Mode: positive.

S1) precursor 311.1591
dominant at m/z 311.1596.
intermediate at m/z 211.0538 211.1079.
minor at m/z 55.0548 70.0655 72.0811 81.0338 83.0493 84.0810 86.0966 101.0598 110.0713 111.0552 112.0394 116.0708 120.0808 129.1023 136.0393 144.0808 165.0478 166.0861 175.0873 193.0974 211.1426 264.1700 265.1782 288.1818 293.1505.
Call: Likely formula C15H22N2O5 ([M+H]+, ion C15H23N2O5+). This scan alone may not settle the call. (p = 0.70). Elutes at 1.8 min.
Peaks: 311.1596: precursor | 293.1505: C15H21N2O4+ (loss of H2O) | 211.1426: C11H19N2O2+ | 211.1079: C10H15N2O3+ | 193.0974: C10H13N2O2+ | 175.0873: C10H11N2O+ | 166.0861: C9H12NO2+ | 144.0808: C10H10N+ | 136.0393: C7H6NO2+ | 129.1023: C6H13N2O+ | 120.0808: C8H10N+ | 116.0708: C5H10NO2+ | 112.0394: C5H6NO2+ | 111.0552: C5H7N2O+ | 101.0598: C5H9O2+ | 86.0966: C5H12N+ | 84.0810: C5H10N+ | 83.0493: C5H7O+ | 81.0338: C5H5O+ | 72.0811: C4H10N+ | 70.0655: C4H8N+ | 55.0548: C4H7+

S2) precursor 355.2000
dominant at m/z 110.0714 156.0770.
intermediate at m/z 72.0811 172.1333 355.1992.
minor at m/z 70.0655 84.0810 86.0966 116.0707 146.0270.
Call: Tentative composition C16H27N4O5+. (p = 0.69). Elutes at 1.8 min.
Peaks: 355.1992: precursor | 172.1333: C9H18NO2+ | 156.0770: C6H10N3O2+ | 116.0707: C5H10NO2+ | 110.0714: C5H8N3+ | 86.0966: C5H12N+ | 84.0810: C5H10N+ | 72.0811: C4H10N+ | 70.0655: C4H8N+

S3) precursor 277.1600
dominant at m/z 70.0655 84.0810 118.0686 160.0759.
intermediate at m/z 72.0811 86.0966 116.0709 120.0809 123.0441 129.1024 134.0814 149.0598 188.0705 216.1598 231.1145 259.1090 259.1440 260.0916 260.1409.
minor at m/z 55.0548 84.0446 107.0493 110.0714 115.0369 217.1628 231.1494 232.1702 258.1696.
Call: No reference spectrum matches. No formula scored well. Small ions: 134.0814 C5H12NO3+, 116.0709 C5H10NO2+, 86.0966 C5H12N+, 84.0810 C5H10N+, 84.0446 C4H6NO+, 72.0811 C4H10N+, 70.0655 C4H8N+, 55.0548 C4H7+. Elutes at 1.9 min.

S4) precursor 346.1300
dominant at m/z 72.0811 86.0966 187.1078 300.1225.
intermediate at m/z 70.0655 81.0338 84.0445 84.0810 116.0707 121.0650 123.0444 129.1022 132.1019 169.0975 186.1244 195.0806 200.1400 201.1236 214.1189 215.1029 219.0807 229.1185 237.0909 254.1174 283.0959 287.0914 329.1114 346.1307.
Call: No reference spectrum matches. No formula scored well. Small ions: 116.0707 C5H10NO2+, 86.0966 C5H12N+, 84.0810 C5H10N+, 84.0445 C4H6NO+, 72.0811 C4H10N+, 70.0655 C4H8N+. Elutes at 1.9 min.

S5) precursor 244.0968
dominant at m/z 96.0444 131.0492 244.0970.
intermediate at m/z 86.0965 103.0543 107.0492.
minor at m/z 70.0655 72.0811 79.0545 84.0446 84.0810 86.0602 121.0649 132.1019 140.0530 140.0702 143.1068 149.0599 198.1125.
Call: Tentative composition C14H14NO3+. (p = 0.86). Elutes at 1.9 min.
Peaks: 244.0970: precursor | 149.0599: C9H9O2+ (loss of C5H5NO) | 140.0702: C7H10NO2+ | 131.0492: C9H7O+ | 121.0649: C8H9O+ | 107.0492: C7H7O+ | 103.0543: C8H7+ | 96.0444: C5H6NO+ | 86.0602: C4H8NO+ | 84.0446: C4H6NO+ | 79.0545: C6H7+ | 70.0655: C4H8N+
Ranked candidates for C14H14NO3 [M]+: 2-(3-hydroxypyridin-1-ium-1-yl)-3-phenylpropanoate, O=C(O)C(Cc1ccccc1)[n+]1cccc(O)c1 0.30 | something else 0.70

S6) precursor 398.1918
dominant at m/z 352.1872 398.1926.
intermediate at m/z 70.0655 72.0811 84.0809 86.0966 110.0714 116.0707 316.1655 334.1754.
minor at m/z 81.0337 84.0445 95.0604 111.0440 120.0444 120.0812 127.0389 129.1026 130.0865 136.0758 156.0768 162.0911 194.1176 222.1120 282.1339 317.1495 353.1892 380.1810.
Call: Tentative composition C18H28N3O7+. (p = 0.72). Elutes at 1.9 min.
Peaks: 398.1926: precursor | 380.1810: C18H26N3O6+ (loss of H2O) | 352.1872: C17H26N3O5+ (loss of CH2O2) | 334.1754: C17H24N3O4+ (loss of CH2O2 + H2O) | 317.1495: C17H21N2O4+ (loss of CH7NO3) | 316.1655: C17H22N3O3+ (loss of CH6O4) | 282.1339: C14H20NO5+ | 222.1120: C12H16NO3+ | 194.1176: C11H16NO2+ | 162.0911: C10H12NO+ | 156.0768: C6H10N3O2+ | 136.0758: C8H10NO+ | 130.0865: C6H12NO2+ | 129.1026: C6H13N2O+ | 127.0389: C6H7O3+ | 120.0812: C8H10N+ | 120.0444: C7H6NO+ | 116.0707: C5H10NO2+ | 111.0440: C6H7O2+ | 110.0714: C5H8N3+ | 95.0604: C5H7N2+ | 86.0966: C5H12N+ | 84.0809: C5H10N+ | 84.0445: C4H6NO+ | 81.0337: C5H5O+ | 72.0811: C4H10N+ | 70.0655: C4H8N+

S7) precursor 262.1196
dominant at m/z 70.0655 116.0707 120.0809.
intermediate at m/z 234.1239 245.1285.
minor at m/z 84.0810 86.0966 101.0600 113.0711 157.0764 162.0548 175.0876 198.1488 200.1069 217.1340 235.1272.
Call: Tentative composition C13H16N3O3+. (p = 0.66). Elutes at 1.9 min.
Peaks: 234.1239: C12H16N3O2+ (loss of CO) | 175.0876: C10H11N2O+ (loss of C3H5NO2) | 162.0548: C9H8NO2+ | 157.0764: C10H9N2+ | 120.0809: C8H10N+ | 116.0707: C5H10NO2+ | 113.0711: C5H9N2O+ | 101.0600: C5H9O2+ | 86.0966: C5H12N+ | 84.0810: C5H10N+ | 70.0655: C4H8N+

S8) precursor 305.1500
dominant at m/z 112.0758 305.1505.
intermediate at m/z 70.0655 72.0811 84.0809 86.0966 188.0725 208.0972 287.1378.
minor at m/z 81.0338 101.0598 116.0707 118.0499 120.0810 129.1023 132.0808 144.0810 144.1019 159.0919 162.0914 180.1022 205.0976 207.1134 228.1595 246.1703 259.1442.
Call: Likely formula C16H20N2O4 ([M+H]+, ion C16H21N2O4+). This scan alone may not settle the call. (p = 0.76). Elutes at 1.9 min.
Peaks: 305.1505: precursor | 287.1378: C16H19N2O3+ (loss of H2O) | 259.1442: C15H19N2O2+ (loss of CH2O2) | 208.0972: C11H14NO3+ (loss of C5H7NO) | 207.1134: C11H15N2O2+ (loss of C5H6O2) | 205.0976: C11H13N2O2+ | 180.1022: C10H14NO2+ | 162.0914: C10H12NO+ | 159.0919: C10H11N2+ | 144.1019: C7H14NO2+ | 144.0810: C10H10N+ | 132.0808: C9H10N+ | 129.1023: C6H13N2O+ | 120.0810: C8H10N+ | 118.0499: C4H8NO3+ | 116.0707: C5H10NO2+ | 112.0758: C6H10NO+ | 101.0598: C5H9O2+ | 86.0966: C5H12N+ | 84.0809: C5H10N+ | 81.0338: C5H5O+ | 72.0811: C4H10N+ | 70.0655: C4H8N+

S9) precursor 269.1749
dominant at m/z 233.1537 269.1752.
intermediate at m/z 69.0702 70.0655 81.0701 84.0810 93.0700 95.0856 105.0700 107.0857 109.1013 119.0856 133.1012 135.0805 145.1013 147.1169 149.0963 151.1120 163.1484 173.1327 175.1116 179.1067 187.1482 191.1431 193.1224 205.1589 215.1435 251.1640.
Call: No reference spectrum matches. No formula scored well. Neutral losses: H2O to 251.1640, 2 H2O to 233.1537, 3 H2O to 215.1435, CH2O2 + H2O to 205.1589. Small ions: 163.1484 C12H19+, 147.1169 C11H15+, 133.1012 C10H13+, 119.0856 C9H11+, 109.1013 C8H13+, 107.0857 C8H11+, 105.0700 C8H9+, 95.0856 C7H11+, 93.0700 C7H9+, 84.0810 C5H10N+, 81.0701 C6H9+, 70.0655 C4H8N+, 69.0702 C5H9+. Elutes at 1.9 min.

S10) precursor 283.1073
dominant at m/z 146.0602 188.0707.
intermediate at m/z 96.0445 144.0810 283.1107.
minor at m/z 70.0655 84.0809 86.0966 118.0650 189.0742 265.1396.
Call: Composition C16H15N2O3+; not identified further. This scan alone may not settle the call. (p = 0.92). Elutes at 1.9 min.
Peaks: 283.1107: precursor | 188.0707: C11H10NO2+ (loss of C5H5NO) | 146.0602: C9H8NO+ | 144.0810: C10H10N+ | 118.0650: C8H8N+ | 96.0445: C5H6NO+ | 70.0655: C4H8N+
Ranked candidates for C16H15N2O3 [M]+: O=C(O)C(Cc1c[nH]c2ccccc12)[n+]1cccc(O)c1 (in silico) 0.18 | something else 0.82

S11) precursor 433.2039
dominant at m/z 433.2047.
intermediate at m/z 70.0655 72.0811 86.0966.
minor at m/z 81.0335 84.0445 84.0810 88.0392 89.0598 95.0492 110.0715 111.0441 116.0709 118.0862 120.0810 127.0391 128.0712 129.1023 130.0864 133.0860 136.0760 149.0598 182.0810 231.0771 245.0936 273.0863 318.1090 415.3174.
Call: Tentative composition C19H30N4NaO6+. This ion alone may not settle the call. (p = 0.65). Elutes at 1.9 min.
Peaks: 433.2047: precursor | 273.0863: C12H14N2NaO4+ | 182.0810: C9H12NO3+ | 149.0598: C9H9O2+ | 136.0760: C8H10NO+ | 133.0860: C6H13O3+ | 130.0864: C6H12NO2+ | 129.1023: C6H13N2O+ | 128.0712: C6H10NO2+ | 127.0391: C6H7O3+ | 120.0810: C8H10N+ | 118.0862: C5H12NO2+ | 116.0709: C5H10NO2+ | 111.0441: C6H7O2+ | 110.0715: C5H8N3+ | 95.0492: C6H7O+ | 89.0598: C4H9O2+ | 88.0392: C3H6NO2+ | 86.0966: C5H12N+ | 84.0810: C5H10N+ | 84.0445: C4H6NO+ | 81.0335: C5H5O+ | 72.0811: C4H10N+ | 70.0655: C4H8N+

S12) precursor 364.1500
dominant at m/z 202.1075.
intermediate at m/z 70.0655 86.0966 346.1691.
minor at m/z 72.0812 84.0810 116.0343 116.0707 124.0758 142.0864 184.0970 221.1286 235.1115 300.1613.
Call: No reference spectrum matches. Candidate ion formulas, none certain: C17H22N3O6+, score 0.29. Small ions: 116.0707 C5H10NO2+, 86.0966 C5H12N+, 84.0810 C5H10N+, 70.0655 C4H8N+. Elutes at 1.9 min.

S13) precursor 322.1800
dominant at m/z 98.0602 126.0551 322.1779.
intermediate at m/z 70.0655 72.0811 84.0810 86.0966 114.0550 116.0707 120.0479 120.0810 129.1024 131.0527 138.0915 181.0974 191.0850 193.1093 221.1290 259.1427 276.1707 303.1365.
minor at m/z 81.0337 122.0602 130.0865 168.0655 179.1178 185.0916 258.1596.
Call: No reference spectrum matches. Candidate ion formulas, none certain: C21H24NO2+, score 0.79. The first would be C21H23NO2 as [M+H]+. If C21H24NO2+: fragments: 191.0850 C15H11+, 138.0915 C8H12NO+, 130.0865 C6H12NO2+, 126.0551 C6H8NO2+, 122.0602 C7H8NO+, 120.0810 C8H10N+, 116.0707 C5H10NO2+, 114.0550 C5H8NO2+, 98.0602 C5H8NO+, 86.0966 C5H12N+, 84.0810 C5H10N+, 81.0337 C5H5O+, 72.0811 C4H10N+, 70.0655 C4H8N+. Elutes at 2.0 min.

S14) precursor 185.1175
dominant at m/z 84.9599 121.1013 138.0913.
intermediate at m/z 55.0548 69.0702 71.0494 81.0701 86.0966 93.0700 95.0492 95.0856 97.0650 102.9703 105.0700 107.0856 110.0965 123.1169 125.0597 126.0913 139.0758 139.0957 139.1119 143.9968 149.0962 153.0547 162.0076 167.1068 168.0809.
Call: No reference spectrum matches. No formula scored well. Neutral losses: H2O to 167.1068, 2 H2O to 149.0962, CH2O2 to 139.1119, C2H6O to 139.0758. Small ions: 123.1169 C9H15+, 110.0965 C7H12N+, 107.0856 C8H11+, 95.0856 C7H11+, 93.0700 C7H9+, 81.0701 C6H9+, 69.0702 C5H9+, 55.0548 C4H7+. Elutes at 2.0 min.

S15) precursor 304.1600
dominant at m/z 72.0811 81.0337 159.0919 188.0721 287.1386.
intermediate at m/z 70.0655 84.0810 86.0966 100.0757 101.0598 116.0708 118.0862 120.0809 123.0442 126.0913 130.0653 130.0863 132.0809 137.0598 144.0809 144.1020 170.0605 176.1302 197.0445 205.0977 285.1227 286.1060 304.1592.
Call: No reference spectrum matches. No formula scored well. Small ions: 130.0653 C9H8N+, 118.0862 C5H12NO2+, 116.0708 C5H10NO2+, 86.0966 C5H12N+, 84.0810 C5H10N+, 72.0811 C4H10N+, 70.0655 C4H8N+. Elutes at 2.0 min.

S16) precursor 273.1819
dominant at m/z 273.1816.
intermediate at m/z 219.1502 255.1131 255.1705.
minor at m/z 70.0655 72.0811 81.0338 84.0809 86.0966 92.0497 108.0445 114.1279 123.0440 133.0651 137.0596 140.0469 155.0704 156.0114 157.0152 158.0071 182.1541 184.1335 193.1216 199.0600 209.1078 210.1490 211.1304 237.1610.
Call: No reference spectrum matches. No formula scored well. Neutral losses: H2O to 255.1705, 2 H2O to 237.1610, 3 H2O to 219.1502. Small ions: 114.1279 C7H16N+, 86.0966 C5H12N+, 84.0809 C5H10N+, 72.0811 C4H10N+, 70.0655 C4H8N+. Elutes at 2.0 min.

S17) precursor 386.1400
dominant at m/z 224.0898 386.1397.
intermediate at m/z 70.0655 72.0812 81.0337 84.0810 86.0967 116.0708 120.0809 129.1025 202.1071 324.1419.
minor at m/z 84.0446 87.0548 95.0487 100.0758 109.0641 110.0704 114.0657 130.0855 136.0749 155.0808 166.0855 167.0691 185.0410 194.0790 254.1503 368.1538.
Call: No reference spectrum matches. No formula scored well. Neutral losses: C6H10O5 to 224.0898. Small ions: 120.0809 C8H10N+, 116.0708 C5H10NO2+, 114.0657 C4H8N3O+, 87.0548 C3H7N2O+, 86.0967 C5H12N+, 84.0810 C5H10N+, 84.0446 C4H6NO+, 72.0812 C4H10N+, 70.0655 C4H8N+. Elutes at 2.0 min.

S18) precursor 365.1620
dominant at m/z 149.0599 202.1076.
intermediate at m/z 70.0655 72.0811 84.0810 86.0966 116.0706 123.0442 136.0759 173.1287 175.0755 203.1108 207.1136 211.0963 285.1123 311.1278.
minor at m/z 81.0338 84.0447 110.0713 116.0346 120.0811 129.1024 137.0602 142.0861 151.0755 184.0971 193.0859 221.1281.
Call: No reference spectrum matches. No formula scored well. Small ions: 120.0811 C8H10N+, 116.0706 C5H10NO2+, 116.0346 C4H6NO3+, 86.0966 C5H12N+, 84.0810 C5H10N+, 84.0447 C4H6NO+, 72.0811 C4H10N+, 70.0655 C4H8N+. Elutes at 2.1 min.

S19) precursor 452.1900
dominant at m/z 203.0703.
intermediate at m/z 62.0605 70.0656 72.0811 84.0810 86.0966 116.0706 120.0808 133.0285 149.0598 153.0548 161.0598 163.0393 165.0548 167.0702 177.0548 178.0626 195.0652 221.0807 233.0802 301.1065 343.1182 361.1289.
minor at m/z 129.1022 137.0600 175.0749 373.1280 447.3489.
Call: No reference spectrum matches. Candidate ion formulas, none certain: C22H30NO9+, score 0.29. Neutral losses: C3H9NO2 to 361.1289. Small ions: 120.0808 C8H10N+, 116.0706 C5H10NO2+, 86.0966 C5H12N+, 84.0810 C5H10N+, 72.0811 C4H10N+, 70.0656 C4H8N+, 62.0605 C2H8NO+. Elutes at 2.1 min.

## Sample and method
Organism: Homo sapiens
MS platform: Q Exactive
This injection: extract: ethanol-water (9:1); method: C18 positive ESI, Q Exactive; material: feces; clinical group: healthy
Project: Amerindians UrbanizationGradient
Keywords: feces, urine, skin, urban
